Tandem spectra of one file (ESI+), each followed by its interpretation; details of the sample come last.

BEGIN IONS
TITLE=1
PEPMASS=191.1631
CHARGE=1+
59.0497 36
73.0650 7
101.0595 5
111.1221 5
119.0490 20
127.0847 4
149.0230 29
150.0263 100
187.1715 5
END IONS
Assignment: Ion formula probably C10H23O3+. Much of the strong signal is not assigned to this ion. tR 10.4 min.

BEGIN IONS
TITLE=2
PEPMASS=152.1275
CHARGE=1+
59.0496 14 C3H7O+ (loss of C3H11NO2)
69.0339 4
73.0653 100 C4H9O+ (loss of C2H9NO2)
77.9902 2
88.0043 19
89.0024 4
89.0599 52 C4H9O2+ (loss of C2H9NO)
93.0704 5
95.0495 3
97.0096 10
100.0143 3
107.0855 10
111.0803 2
115.9638 15
117.0908 19 C6H13O2+ (loss of H2O + NH3)
117.9595 2
125.0595 4
133.9745 6
135.1012 38 C6H15O3+ (loss of NH3)
138.9796 3
END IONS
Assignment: [M+NH4]+ of C6H14O3; best candidate, uncertain: 2-(2-Ethoxyethoxy)ethanol, CCOCCOCCO. Likely class: Organooxygen compounds. (p = 0.64). tR 10.4 min.
Ranked candidates for C6H14O3 [M+NH4]+: 2-(2-Ethoxyethoxy)ethanol, CCOCCOCCO: 64%; not listed: 36%

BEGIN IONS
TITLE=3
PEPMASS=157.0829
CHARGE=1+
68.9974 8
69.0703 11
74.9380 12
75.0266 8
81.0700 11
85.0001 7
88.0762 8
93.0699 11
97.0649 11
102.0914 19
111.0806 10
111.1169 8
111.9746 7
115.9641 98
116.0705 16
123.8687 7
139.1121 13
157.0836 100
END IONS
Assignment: The ion is C6H14NaO3+. This ion alone may not settle the call. Much of the strong signal is not assigned to this ion. tR 10.4 min.

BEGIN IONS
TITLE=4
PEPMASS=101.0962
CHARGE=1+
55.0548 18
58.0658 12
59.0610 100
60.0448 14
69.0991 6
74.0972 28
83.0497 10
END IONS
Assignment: Ion formula probably C6H13O+. A better scan would help confirm this. Much of the strong signal is not assigned to this ion. tR 10.5 min.

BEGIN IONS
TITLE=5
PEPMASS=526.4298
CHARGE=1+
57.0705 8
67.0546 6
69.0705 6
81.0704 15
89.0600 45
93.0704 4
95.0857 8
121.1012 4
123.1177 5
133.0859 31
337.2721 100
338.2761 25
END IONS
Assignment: The ion is C27H60NO8+. A better scan would help confirm this. tR 10.5 min.

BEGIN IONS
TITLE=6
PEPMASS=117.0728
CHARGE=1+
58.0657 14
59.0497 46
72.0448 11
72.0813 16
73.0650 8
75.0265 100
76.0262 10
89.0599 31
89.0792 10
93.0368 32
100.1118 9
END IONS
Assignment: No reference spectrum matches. No formula scored well. Losses from the precursor: CO to 89.0792, C3H6 to 75.0265. tR 10.5 min.

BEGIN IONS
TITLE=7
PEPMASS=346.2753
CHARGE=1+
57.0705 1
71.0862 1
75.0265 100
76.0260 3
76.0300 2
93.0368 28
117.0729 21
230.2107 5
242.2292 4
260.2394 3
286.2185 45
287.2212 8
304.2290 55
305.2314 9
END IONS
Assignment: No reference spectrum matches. Formula candidates: C19H40NO2S+ 0.10. Losses from the precursor: C3H6 to 304.2290. tR 10.5 min.

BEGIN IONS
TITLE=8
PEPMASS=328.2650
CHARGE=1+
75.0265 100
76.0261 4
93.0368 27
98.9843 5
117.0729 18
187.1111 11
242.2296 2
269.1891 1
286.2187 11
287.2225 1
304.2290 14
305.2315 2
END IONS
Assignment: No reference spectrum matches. Formula candidates: C19H38NOS+ 0.41. Losses from the precursor: C3H6 to 286.2187. tR 10.5 min.

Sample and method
The study covers: Bacteria, Fungi
Instrument: Q Exactive Plus
This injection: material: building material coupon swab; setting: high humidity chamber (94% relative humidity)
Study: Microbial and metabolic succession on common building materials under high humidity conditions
